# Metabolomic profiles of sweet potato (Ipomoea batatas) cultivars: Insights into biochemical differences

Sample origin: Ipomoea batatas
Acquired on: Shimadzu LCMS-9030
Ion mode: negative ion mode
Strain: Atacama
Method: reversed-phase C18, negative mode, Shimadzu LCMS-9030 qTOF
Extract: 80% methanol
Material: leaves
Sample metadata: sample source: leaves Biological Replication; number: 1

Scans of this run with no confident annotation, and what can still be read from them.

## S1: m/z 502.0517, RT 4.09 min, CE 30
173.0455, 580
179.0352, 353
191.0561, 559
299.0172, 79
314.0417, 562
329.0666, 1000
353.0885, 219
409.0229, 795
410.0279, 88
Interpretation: Reads as multiply charged ion. Another ion of the same compound would help confirm this. Estimated probability 0.90.

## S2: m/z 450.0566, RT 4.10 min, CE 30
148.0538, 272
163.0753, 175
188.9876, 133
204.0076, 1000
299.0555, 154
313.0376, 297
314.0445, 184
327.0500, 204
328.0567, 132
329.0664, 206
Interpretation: Reads as multiply charged ion. Another ion of the same compound would help confirm this. Estimated probability 0.90.

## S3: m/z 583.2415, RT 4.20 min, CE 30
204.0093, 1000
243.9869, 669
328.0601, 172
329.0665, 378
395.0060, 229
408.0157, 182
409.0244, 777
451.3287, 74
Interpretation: Reads as multiply charged ion. Another ion of the same compound would help confirm this. Estimated probability 0.90.

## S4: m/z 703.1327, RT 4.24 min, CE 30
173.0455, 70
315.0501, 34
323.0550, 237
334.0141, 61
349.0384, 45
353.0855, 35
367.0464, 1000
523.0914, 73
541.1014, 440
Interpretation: Candidate ion formulas, none certain: C23H31N2O23- (score 0.17, explains 96%). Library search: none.

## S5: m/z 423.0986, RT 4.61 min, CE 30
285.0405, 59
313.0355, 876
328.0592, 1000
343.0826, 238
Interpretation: Candidate ion formulas, none certain: C17H19N4O7S- (score 0.24, explains 96%). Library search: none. The spectrum may be mixed.

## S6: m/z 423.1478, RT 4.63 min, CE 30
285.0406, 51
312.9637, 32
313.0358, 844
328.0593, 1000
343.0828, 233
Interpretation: Candidate ion formulas, none certain: C24H23O7- (score 0.24, explains 95%). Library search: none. The spectrum may be mixed.

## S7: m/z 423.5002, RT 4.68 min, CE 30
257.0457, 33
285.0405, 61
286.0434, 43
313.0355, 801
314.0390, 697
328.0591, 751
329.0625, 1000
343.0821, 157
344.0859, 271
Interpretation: Reads as multiply charged ion. Another ion of the same compound would help confirm this. Estimated probability 0.90. The spectrum may be mixed.

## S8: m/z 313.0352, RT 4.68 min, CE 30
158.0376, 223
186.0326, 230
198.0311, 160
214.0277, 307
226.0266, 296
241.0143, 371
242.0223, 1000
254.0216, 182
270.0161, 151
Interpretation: Ion C16H9O7-, likely [M-H]- of C16H10O7; structure open. Estimated probability 0.74. The spectrum may be mixed.
Assigned peaks: 158.0376 = C10H6O2-• | 186.0326 = C11H6O3-•

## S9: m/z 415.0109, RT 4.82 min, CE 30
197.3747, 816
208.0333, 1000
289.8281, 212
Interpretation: Ion formula C17H12NaO9S-; adduct and structure open. Another ion of the same compound would help confirm this. Some main peaks are unassigned, so the spectrum may be mixed.

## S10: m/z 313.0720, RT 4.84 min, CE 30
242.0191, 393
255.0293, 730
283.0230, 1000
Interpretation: [M-H]- of C17H14O6; a weak lead is Jaranol, COc1cc(O)c2c(=O)c(OC)c(-c3ccc(O)cc3)oc2c1 or something close to it. Estimated probability 0.52. The spectrum may be mixed.
Candidates for C17H14O6 [M-H]-, with the chance of each: 27% Jaranol, COc1cc(O)c2c(=O)c(OC)c(-c3ccc(O)cc3)oc2c1 | 5% Ermanin, COc1ccc(-c2oc3cc(O)cc(O)c3c(=O)c2OC)cc1 | 68% not listed

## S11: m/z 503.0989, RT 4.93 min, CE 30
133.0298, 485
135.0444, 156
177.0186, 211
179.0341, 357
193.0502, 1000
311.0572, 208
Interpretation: Candidate ion formulas, none certain: C27H19O10- (score 0.46, explains 100%). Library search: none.

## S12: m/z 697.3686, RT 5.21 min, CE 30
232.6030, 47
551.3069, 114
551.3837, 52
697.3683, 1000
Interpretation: Best ion formula, uncertain: C32H57O16-. A better scan would help confirm this. Estimated probability 0.76.
Assigned peaks: 551.3069 = C26H47O12- | 697.3683 = C32H57O16- (precursor)

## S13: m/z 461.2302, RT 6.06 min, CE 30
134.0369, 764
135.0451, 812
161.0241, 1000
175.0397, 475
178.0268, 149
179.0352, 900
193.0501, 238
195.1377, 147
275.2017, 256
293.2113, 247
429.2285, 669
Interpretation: Candidate ion formulas, none certain: C22H38O8P- (score 0.46, explains 89%); C24H33N2O7- (score 0.22, explains 89%). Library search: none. The spectrum may be mixed.

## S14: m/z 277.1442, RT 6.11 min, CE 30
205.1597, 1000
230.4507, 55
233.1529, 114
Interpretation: Ion formula C16H21O4-; adduct and structure open. Estimated probability 1.00.
Assigned peaks: 205.1597 = C14H21O- | 233.1529 = C15H21O2-

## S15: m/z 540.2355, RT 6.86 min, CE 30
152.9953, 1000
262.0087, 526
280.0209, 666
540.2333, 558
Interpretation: Likely the lipid LPS 18:3 (C24H42NO9P, [M+Na-2H]-). Another ion of the same compound would help confirm this. Estimated probability 0.75.
Assigned peaks: 262.0087 = C6H10NNaO7P- | 540.2333 = C24H40NNaO9P- (precursor)

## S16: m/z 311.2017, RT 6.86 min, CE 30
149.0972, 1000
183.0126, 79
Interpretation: Ion C21H27O2-, likely [M-H]- of C21H28O2; structure open. Estimated probability 0.78.
Candidates for C21H28O2 [M-H]-, with the chance of each: 10% 2-[(3,5-diethyl-2-hydroxyphenyl)methyl]-4,6-diethylphenol, CCc1cc(CC)c(O)c(Cc2cc(CC)cc(CC)c2O)c1 | 7% Cc1cc(Cc2cc(C)c(C(C)C)cc2O)c(O)cc1C(C)C | 6% 2-tert-butyl-6-[(3-tert-butyl-2-hydroxyphenyl)methyl]phenol, CC(C)(C)c1cccc(Cc2cccc(C(C)(C)C)c2O)c1O | 6% 4-tert-butyl-2-[(5-tert-butyl-2-hydroxyphenyl)methyl]phenol, CC(C)(C)c1ccc(O)c(Cc2cc(C(C)(C)C)ccc2O)c1 | 71% not listed
Assigned peaks: 149.0972 = C10H13O-

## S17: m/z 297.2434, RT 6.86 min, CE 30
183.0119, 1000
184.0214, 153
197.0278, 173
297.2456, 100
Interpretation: Ion C18H33O3-, likely [M-H]- of C18H34O3; structure open. Some main peaks are unassigned, so the spectrum may be mixed.

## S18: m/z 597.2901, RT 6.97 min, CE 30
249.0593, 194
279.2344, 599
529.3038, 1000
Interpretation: Best ion formula, uncertain: C28H46NaO12-. Another ion of the same compound would help confirm this. Estimated probability 0.71.
Assigned peaks: 249.0593 = C7H14NaO8- | 529.3038 = C27H45O10-

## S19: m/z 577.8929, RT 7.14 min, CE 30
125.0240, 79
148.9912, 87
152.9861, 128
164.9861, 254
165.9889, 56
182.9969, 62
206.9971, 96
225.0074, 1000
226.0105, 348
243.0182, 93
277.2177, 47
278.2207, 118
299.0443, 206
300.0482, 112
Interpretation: Reads as multiply charged ion. Another ion of the same compound would help confirm this. Estimated probability 0.90. The spectrum may be mixed.

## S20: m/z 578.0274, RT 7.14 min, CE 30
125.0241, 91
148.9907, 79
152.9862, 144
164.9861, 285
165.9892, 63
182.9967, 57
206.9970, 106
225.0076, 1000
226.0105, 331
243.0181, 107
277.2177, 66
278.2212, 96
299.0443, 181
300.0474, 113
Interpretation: Reads as multiply charged ion. Another ion of the same compound would help confirm this. Estimated probability 0.90. The spectrum may be mixed.

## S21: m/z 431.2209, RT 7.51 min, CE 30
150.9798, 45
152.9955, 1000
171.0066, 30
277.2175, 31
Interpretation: Ion C21H36O7P-, likely [M-H]- of C21H37O7P; structure open. Class: Glycerophospholipids. Estimated probability 0.99.
Assigned peaks: 150.9798 = C3H4O5P- | 152.9955 = C3H6O5P-

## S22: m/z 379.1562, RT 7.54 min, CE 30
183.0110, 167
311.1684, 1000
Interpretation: Ion C18H28NaO5S-, likely [M-H+HCOONa]- of C17H28O3S; structure open. Class: Benzene and substituted derivatives. Another ion of the same compound would help confirm this. Estimated probability 0.93.
Assigned peaks: 183.0110 = C8H7O3S- | 311.1684 = C17H27O3S-

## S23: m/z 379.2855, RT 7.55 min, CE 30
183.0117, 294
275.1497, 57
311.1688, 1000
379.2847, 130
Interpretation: Best ion formula, uncertain: C23H39O4-. Some main peaks are unassigned, so the spectrum may be mixed.

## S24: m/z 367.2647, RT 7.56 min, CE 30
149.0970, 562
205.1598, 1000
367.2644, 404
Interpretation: Ion C25H35O2-, likely [M-H]- of C25H36O2; structure open. Class: Benzene and substituted derivatives. Estimated probability 0.99.
Candidates for C25H36O2 [M-H]-, with the chance of each: 18% CC(C)(C)CC(C)(C)c1ccc(O)c(Cc2cc(C(C)(C)C)ccc2O)c1 (in silico) | 4% CC(C)(C)c1cc(Cc2cccc(C(C)(C)C)c2O)c(O)c(C(C)(C)C)c1 | 3% CC(C)(C)c1ccc(O)c(Cc2cc(C(C)(C)C)cc(C(C)(C)C)c2O)c1 (in silico) | 75% not listed
Assigned peaks: 149.0970 = C10H13O- | 205.1598 = C14H21O- | 367.2644 = C25H35O2- (precursor)

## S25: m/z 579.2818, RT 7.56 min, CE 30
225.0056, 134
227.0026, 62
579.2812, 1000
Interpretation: Likely the lipid SQMG 18:2 (C27H48O11S, [M-H]-). A better scan would help confirm this. Estimated probability 0.80.
Assigned peaks: 225.0056 = C6H9O7S- | 579.2812 = C27H47O11S- (precursor)

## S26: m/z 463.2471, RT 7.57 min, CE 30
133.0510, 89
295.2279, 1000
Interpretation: Best ion formula, uncertain: C22H40O8P-. Another ion of the same compound would help confirm this. Estimated probability 0.77.
Assigned peaks: 133.0510 = C5H9O4- | 295.2279 = C18H31O3-

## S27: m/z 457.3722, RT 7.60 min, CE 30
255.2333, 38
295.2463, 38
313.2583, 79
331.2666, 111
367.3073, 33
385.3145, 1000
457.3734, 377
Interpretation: Candidate ion formulas, none certain: C27H53O3S- (score 0.65, explains 86%). If right, neutral C27H54O3S, [M-H]-. Assuming C27H53O3S-: peaks explained: 385.3145 C23H45O2S-, 331.2666 C19H39O2S-, 313.2583 C19H37OS-. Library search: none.

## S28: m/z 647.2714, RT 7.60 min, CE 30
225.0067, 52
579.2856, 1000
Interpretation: Tentatively the lipid SQMG 18:2 (C27H48O11S, [M-H+HCOONa]-). Another ion of the same compound would help confirm this. Estimated probability 0.68.
Assigned peaks: 225.0067 = C6H9O7S- | 579.2856 = C27H47O11S-

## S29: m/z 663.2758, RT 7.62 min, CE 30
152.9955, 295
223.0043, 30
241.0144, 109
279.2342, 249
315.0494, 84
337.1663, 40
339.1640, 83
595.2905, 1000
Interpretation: Likely the lipid LPI 18:2 (C27H49O12P, [M-H+HCOONa]-). Another ion of the same compound would help confirm this. Estimated probability 0.87.
Assigned peaks: 279.2342 = C18H31O2- | 339.1640 = C14H27O9-
